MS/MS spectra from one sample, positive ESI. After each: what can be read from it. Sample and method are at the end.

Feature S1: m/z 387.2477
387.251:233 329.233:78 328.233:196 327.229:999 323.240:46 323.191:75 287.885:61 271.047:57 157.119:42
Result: Likely formula C22H36O4 ([M+Na]+, ion C22H36NaO4+). This scan alone may not settle the call. Estimated probability 0.80. Eluted at 6.2 min.
Assigned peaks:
387.251: C22H36NaO4+ (precursor)
327.229: C20H32NaO2+

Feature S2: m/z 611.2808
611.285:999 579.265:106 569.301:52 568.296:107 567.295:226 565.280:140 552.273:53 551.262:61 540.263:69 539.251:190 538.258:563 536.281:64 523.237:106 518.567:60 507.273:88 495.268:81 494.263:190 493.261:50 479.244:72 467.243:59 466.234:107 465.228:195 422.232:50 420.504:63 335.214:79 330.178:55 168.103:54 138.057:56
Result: Likely formula C35H38N4O6 ([M+H]+, ion C35H39N4O6+). Likely class: Tetrapyrroles and derivatives. Estimated probability 0.90. Eluted at 6.6 min.
Assigned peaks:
611.285: C35H39N4O6+ (precursor)
579.265: C34H35N4O5+
567.295: C34H39N4O4+
565.280: C34H37N4O4+
551.262: C33H35N4O4+
538.258: C34H36NO5+
523.237: C31H31N4O4+
335.214: C22H27N2O+
168.103: C9H14NO2+

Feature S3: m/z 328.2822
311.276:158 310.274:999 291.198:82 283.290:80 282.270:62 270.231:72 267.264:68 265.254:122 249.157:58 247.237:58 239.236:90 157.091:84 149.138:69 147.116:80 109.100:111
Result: Likely formula C19H37NO3 ([M+H]+, ion C19H38NO3+). Estimated probability 0.77. Eluted at 7.0 min.
Assigned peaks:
310.274: C19H36NO2+
265.254: C18H33O+
239.236: C16H31O+
147.116: C11H15+
109.100: C8H13+

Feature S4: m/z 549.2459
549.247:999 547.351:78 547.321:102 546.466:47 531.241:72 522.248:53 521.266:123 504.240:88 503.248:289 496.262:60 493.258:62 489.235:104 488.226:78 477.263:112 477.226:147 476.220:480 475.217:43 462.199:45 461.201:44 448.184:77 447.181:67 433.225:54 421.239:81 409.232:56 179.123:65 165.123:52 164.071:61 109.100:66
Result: Tentative composition C33H33N4O4+. This scan alone may not settle the call. Estimated probability 0.57. Eluted at 10.3 min.
Ranked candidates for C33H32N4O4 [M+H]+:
0.05 C=Cc1c(C)c2cc3nc4c5c6nc(cc7[nH]c(cc1[nH]2)c(C)c7CC)C(C)=C6C(=O)OC5(O)C(=O)CCC4C3C
0.05 C=CC1=C(C)c2cc3[nH]c(c4c5[nH]c(cc6nc(cc1n2)C(C)=C6CC)c(C)c5C(=O)OC4=O)C(CCC=O)C3C (in silico)
0.90 not listed
Assigned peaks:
549.247: C33H33N4O4+ (precursor)
531.241: C33H31N4O3+
503.248: C32H31N4O2+
493.258: C31H33N4O2+
477.263: C31H33N4O+
476.220: C32H30NO3+
475.217: C30H27N4O2+
461.201: C29H25N4O2+
448.184: C32H22N3+
447.181: C28H23N4O2+
409.232: C28H29N2O+
165.123: C6H17N2O3+
164.071: C9H10NO2+
109.100: C8H13+

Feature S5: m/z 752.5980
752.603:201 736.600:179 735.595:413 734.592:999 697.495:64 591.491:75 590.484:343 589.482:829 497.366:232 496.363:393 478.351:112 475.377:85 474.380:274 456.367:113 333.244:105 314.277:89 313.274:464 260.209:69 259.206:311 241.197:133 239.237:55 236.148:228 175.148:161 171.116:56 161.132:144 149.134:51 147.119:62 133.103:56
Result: Tentative composition C44H82NO8+. The call may need more than this one scan. Estimated probability 0.54. Eluted at 11.6 min.
Assigned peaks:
752.603: C44H82NO8+ (precursor)
734.592: C44H80NO7+
589.482: C37H65O5+
496.363: C28H50NO6+
478.351: C28H48NO5+
475.377: C30H51O4+
474.380: C26H52NO6+
456.367: C26H50NO5+
333.244: C21H33O3+
313.274: C19H37O3+
259.206: C18H27O+
241.197: C18H25+
239.237: C16H31O+
236.148: C10H22NO5+
175.148: C13H19+
171.116: C13H15+
161.132: C12H17+
149.134: C11H17+
147.119: C11H15+
133.103: C10H13+

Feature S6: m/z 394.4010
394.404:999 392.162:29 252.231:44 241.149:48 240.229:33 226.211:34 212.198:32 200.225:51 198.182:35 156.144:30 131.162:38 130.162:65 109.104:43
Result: Tentative composition C26H52NO+. This scan alone may not settle the call. Eluted at 12.8 min.

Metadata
Organism: Cyanobacteria
Mass spectrometer: maXis
Preparation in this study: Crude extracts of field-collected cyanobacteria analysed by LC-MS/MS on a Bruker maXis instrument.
Method: maXis LC-MS/MS
Material: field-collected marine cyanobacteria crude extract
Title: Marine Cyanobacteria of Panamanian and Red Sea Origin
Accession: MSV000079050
